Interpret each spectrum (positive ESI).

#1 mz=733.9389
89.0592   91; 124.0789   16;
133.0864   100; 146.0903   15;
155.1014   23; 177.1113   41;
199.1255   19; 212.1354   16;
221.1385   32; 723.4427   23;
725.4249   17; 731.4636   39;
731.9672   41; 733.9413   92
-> Fragments with one fitting formula: 146.0903 C5H12N3O2+, 89.0592 C4H9O2+. Often a marker: 89.0592 (polyethylene glycol unit); isomers are possible. Eluted at 3.8 min.

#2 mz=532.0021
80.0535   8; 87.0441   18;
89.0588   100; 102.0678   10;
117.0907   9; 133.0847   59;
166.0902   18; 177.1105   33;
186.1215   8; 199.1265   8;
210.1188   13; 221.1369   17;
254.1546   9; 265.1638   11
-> Fragments with one fitting formula: 89.0588 C4H9O2+, 87.0441 C4H7O2+. Often a marker: 89.0588 (polyethylene glycol unit); isomers are possible. Eluted at 3.8 min.

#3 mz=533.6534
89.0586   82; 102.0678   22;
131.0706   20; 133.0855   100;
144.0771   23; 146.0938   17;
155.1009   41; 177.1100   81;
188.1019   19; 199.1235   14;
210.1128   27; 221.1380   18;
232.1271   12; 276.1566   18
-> Fragments with one fitting formula: 89.0586 C4H9O2+. Often a marker: 89.0586 (polyethylene glycol unit); isomers are possible. Eluted at 3.8 min.

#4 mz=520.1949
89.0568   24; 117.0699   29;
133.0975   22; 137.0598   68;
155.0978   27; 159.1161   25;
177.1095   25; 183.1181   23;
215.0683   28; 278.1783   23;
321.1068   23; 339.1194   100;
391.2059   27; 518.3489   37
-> Fragments with one fitting formula: 159.1161 C12H15+, 117.0699 C9H9+. Eluted at 4.2 min.

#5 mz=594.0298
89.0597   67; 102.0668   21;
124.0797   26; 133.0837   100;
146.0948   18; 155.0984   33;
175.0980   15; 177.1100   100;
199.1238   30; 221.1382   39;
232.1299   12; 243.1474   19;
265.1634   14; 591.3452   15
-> Ion formula probably C25H20BrF3N3O4S+. This ion alone may not settle the call. Eluted at 3.9 min.

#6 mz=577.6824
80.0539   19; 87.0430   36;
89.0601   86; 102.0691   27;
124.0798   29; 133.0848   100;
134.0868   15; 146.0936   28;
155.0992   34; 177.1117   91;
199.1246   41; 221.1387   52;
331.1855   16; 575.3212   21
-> Fragments with one fitting formula: 89.0601 C4H9O2+, 87.0430 C4H7O2+. Often a marker: 89.0601 (polyethylene glycol unit); isomers are possible. Eluted at 3.9 min.

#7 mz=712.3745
89.0582   4 C4H9O2+; 133.0851   6 C6H13O3+;
149.0206   15; 177.1119   4;
193.0487   100 C10H9O4+; 194.0541   5;
221.1364   4 C10H21O5+; 237.0781   11;
238.0769   4; 325.1255   4;
695.3522   19; 696.3543   9;
710.3035   3; 712.3759   70 C32H58NO16+ (precursor)
-> C32H58NO16+; most likely C32H54O16 as [M+NH4]+. No structure assigned. (p = 0.73). Eluted at 3.7 min.

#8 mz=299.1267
107.0485   33 C7H7O+; 121.0661   13;
123.0506   7; 123.1164   8;
133.0641   100 C9H9O+; 134.0706   12;
149.0569   10; 159.0839   8;
263.1042   31 C18H15O2+; 265.1852   10;
277.1172   6; 281.1140   47 C18H17O3+;
291.2477   7; 299.1285   44 C18H19O4+ (precursor)
-> [M+H]+ of C18H18O4; best candidate, uncertain: Enterolactone, O=C1OCC(Cc2cccc(O)c2)C1Cc1cccc(O)c1. Likely class: Furanoid lignans. (p = 0.58). Eluted at 4.0 min.
Ranked candidates for C18H18O4 [M+H]+: Enterolactone, O=C1OCC(Cc2cccc(O)c2)C1Cc1cccc(O)c1: 0.58; 3,4-bis[(4-hydroxyphenyl)methyl]oxolan-2-one, O=C1OCC(Cc2ccc(O)cc2)C1Cc1ccc(O)cc1: 0.04; none of these: 0.38

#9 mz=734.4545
89.0619   13; 131.0668   14;
133.0862   18 C6H13O3+; 215.1261   100 C11H19O4+;
260.1550   13; 309.7193   10;
392.2398   9 C22H34NO5+; 467.2277   14;
608.2832   10; 619.3181   12 C26H51O16+;
686.6828   10; 731.4136   11;
732.3508   9; 734.4515   72 C33H68NO16+ (precursor)
-> C33H68NO16+; most likely C33H64O16 as [M+NH4]+. No structure assigned. This scan alone may not settle the call. (p = 0.88). Eluted at 4.0 min.
Ranked candidates for C33H64O16 [M+NH4]+: O=C(O)CCCCCCCC(=O)OCCOCCOCCOCCOCCOCCOCCOCCOCCOCCOCCOCCO (in silico): 0.16; none of these: 0.84

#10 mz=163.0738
105.0327   68 C7H5O+; 106.0340   4;
117.9584   4; 134.9771   4;
137.0531   11; 139.9797   4;
145.0632   3 C10H9O+; 145.1003   3;
163.0744   100 C10H11O2+ (precursor)
-> Ion formula probably C10H11O2+. This scan alone may not settle the call. (p = 0.75). Eluted at 4.0 min.
Ranked candidates for C10H10O2 [M+H]+: Benzoylacetone, CC(=O)CC(=O)c1ccccc1: 0.18; Allyl benzoate, C=CCOC(=O)c1ccccc1: 0.09; none of these: 0.73

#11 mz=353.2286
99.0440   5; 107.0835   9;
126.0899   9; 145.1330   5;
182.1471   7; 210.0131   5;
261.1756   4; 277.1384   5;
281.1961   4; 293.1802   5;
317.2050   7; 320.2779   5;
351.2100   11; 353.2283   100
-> Ion formula probably C20H33O5+. This scan alone may not settle the call. Eluted at 4.2 min.

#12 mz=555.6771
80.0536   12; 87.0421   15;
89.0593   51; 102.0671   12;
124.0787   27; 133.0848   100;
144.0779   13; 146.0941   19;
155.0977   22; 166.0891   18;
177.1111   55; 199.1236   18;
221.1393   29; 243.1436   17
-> Fragments with one fitting formula: 89.0593 C4H9O2+. Often a marker: 89.0593 (polyethylene glycol unit); isomers are possible. Eluted at 3.9 min.

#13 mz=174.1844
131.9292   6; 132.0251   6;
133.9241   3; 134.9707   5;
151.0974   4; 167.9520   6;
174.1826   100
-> Ion formula probably C10H24NO+. Eluted at 4.4 min.

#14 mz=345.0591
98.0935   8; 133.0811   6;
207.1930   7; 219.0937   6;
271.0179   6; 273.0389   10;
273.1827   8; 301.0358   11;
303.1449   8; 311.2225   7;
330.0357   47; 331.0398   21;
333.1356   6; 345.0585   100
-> Ion formula probably C17H13O8+. Eluted at 4.3 min.

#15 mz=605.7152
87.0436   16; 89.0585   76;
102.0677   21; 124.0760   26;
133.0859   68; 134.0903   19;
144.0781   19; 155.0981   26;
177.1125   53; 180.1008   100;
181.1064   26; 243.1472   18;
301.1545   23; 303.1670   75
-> Fragments with one fitting formula: 124.0760 C7H10NO+, 89.0585 C4H9O2+, 87.0436 C4H7O2+. Often a marker: 89.0585 (polyethylene glycol unit); isomers are possible. Eluted at 3.9 min.

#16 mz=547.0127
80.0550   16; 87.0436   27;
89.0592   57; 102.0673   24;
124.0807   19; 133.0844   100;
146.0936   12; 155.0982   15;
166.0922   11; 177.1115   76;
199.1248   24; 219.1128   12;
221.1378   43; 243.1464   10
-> Fragments with one fitting formula: 89.0592 C4H9O2+, 87.0436 C4H7O2+. Often a marker: 89.0592 (polyethylene glycol unit); isomers are possible. Eluted at 3.9 min.

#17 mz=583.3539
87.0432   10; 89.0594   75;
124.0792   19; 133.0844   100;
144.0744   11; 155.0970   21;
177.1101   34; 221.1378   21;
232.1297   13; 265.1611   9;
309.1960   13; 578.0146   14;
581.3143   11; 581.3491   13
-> Fragments with one fitting formula: 89.0594 C4H9O2+, 87.0432 C4H7O2+. Often a marker: 89.0594 (polyethylene glycol unit); isomers are possible. Eluted at 3.9 min.

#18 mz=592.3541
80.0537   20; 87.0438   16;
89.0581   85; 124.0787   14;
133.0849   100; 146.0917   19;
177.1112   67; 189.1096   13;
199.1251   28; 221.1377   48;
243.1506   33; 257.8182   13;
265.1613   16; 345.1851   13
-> Fragments with one fitting formula: 89.0581 C4H9O2+, 87.0438 C4H7O2+. Often a marker: 89.0581 (polyethylene glycol unit); isomers are possible. Eluted at 3.9 min.

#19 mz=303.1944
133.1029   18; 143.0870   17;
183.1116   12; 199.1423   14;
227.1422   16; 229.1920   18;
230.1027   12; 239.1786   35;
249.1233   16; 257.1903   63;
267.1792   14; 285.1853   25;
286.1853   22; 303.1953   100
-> Neutral losses: CH2O2 + H2O to 239.1786, C2H2O3 to 229.1920. Eluted at 3.8 min.

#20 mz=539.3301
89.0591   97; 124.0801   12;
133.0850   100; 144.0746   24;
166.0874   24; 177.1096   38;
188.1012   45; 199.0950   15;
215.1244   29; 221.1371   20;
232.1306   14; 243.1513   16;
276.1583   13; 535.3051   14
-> Fragments with one fitting formula: 144.0746 C5H10N3O2+, 89.0591 C4H9O2+. Often a marker: 89.0591 (polyethylene glycol unit); isomers are possible. Eluted at 3.8 min.

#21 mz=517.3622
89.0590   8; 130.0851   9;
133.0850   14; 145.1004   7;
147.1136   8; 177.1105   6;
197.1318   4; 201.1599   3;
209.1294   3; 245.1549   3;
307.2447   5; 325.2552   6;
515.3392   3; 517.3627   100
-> Fragments with one fitting formula: 145.1004 C11H13+, 89.0590 C4H9O2+. Often a marker: 89.0590 (polyethylene glycol unit); isomers are possible. Eluted at 4.0 min.

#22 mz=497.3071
80.0541   18; 87.0439   13 C4H7O2+;
89.0582   71; 124.0794   12;
133.0841   100; 134.0886   11;
155.0976   19; 166.0896   19;
177.1095   66; 178.1113   9;
188.1053   17; 215.1262   25 C11H19O4+;
221.1379   40; 239.1514   10
-> Ion formula probably C27H45O8+. This scan alone may not settle the call. (p = 0.71). Eluted at 3.8 min.

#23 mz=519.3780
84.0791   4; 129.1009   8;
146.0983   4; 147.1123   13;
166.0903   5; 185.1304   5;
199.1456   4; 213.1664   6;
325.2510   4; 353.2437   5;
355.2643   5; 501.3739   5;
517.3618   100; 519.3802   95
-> Composition C30H51N2O5+; not identified further. This scan alone may not settle the call. Eluted at 4.1 min.

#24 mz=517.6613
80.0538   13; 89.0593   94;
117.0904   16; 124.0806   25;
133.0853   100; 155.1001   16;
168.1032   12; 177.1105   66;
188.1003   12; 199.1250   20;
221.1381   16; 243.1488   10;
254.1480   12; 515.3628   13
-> Fragments with one fitting formula: 89.0593 C4H9O2+. Often a marker: 89.0593 (polyethylene glycol unit); isomers are possible. Eluted at 3.8 min.

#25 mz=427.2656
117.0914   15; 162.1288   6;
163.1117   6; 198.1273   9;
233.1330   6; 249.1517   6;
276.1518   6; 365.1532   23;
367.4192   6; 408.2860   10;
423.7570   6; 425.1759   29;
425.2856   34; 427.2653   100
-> Fragments with one fitting formula: 163.1117 C11H15O+, 117.0914 C6H13O2+. Eluted at 4.1 min.

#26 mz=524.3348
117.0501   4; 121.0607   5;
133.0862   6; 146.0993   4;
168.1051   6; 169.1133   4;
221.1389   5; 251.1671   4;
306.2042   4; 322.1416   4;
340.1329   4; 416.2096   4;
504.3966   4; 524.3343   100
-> Ion formula probably C30H47NNaO5+. This ion alone may not settle the call. Eluted at 4.2 min.

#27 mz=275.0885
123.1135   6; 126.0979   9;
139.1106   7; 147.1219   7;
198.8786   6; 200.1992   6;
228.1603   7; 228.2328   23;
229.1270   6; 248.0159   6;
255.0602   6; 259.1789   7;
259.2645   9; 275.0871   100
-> Fragments with one fitting formula: 147.1219 C5H15N4O+. Eluted at 4.2 min.

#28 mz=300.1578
86.0948   11 C5H12N+; 112.0750   58 C6H10NO+;
123.1180   10; 141.0667   39;
163.1767   12; 169.0634   34 C12H9O+;
179.1248   10; 215.0688   92 C13H11O3+;
216.0734   12; 237.1855   18;
243.1463   11; 266.1814   11;
298.1390   11; 300.1568   100 C18H22NO3+ (precursor)
-> Ion formula probably C18H22NO3+. (p = 0.77). Eluted at 4.3 min.

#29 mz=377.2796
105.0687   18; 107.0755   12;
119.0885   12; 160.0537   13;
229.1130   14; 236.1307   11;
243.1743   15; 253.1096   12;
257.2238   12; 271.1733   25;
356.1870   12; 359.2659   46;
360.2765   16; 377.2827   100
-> Neutral losses: H2O to 359.2659. Eluted at 4.3 min.

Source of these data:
Species: Homo sapiens
Mass spectrometer: maXis impact HD
Study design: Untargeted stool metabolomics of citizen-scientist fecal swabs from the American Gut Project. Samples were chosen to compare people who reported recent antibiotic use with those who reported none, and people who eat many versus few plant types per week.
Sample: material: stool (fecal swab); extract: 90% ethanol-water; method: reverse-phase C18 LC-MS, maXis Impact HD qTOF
Project: American Gut Phase 1 - Metabolomics
Repository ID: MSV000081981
